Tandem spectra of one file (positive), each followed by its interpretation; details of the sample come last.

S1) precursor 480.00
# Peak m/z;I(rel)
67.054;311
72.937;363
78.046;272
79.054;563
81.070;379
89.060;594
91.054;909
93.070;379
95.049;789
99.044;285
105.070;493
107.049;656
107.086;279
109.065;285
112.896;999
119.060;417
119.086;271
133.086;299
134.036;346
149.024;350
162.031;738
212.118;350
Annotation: Reads as inorganic or metal-containing ion. A better scan would help confirm this. Elutes at 8.0 min.

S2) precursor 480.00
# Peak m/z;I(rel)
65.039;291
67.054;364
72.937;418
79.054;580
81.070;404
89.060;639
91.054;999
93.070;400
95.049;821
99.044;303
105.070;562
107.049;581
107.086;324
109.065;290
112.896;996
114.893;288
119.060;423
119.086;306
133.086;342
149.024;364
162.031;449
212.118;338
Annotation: Reads as inorganic or metal-containing ion. A better scan would help confirm this. Elutes at 8.0 min.

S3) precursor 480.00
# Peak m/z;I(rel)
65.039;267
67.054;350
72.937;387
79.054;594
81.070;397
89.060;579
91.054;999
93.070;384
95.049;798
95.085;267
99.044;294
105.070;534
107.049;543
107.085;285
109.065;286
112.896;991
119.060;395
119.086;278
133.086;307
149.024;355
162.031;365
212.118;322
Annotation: Reads as inorganic or metal-containing ion. A better scan would help confirm this. Elutes at 8.0 min.

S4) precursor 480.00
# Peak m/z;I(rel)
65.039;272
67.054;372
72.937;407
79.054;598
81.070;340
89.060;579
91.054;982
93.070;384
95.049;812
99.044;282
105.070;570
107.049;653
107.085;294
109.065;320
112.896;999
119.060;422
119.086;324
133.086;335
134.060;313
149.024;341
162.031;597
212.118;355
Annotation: Reads as inorganic or metal-containing ion. A better scan would help confirm this. Elutes at 8.0 min.

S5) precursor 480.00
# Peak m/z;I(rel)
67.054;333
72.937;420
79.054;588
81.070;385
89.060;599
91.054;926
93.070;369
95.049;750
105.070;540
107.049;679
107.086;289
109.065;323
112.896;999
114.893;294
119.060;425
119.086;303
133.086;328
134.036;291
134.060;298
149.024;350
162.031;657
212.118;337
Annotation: Reads as inorganic or metal-containing ion. A better scan would help confirm this. Elutes at 8.0 min.

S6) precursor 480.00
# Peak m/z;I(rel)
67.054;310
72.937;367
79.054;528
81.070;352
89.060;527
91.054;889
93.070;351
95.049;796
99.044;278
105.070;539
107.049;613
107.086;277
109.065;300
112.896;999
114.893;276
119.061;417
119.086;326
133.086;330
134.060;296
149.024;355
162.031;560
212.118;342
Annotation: Reads as inorganic or metal-containing ion. A better scan would help confirm this. Elutes at 8.0 min.

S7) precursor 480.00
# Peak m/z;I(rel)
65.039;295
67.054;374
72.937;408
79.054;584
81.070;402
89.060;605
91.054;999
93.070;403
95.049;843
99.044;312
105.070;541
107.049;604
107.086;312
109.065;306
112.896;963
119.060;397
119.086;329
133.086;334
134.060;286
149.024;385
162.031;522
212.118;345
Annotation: Reads as inorganic or metal-containing ion. A better scan would help confirm this. Elutes at 8.0 min.

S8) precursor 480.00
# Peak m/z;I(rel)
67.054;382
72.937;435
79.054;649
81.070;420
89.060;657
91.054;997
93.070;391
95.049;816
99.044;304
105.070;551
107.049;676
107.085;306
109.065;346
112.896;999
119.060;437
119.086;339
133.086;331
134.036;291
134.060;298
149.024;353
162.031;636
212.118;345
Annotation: Reads as inorganic or metal-containing ion. A better scan would help confirm this. Elutes at 8.0 min.

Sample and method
Organism listed for the study: Water
Study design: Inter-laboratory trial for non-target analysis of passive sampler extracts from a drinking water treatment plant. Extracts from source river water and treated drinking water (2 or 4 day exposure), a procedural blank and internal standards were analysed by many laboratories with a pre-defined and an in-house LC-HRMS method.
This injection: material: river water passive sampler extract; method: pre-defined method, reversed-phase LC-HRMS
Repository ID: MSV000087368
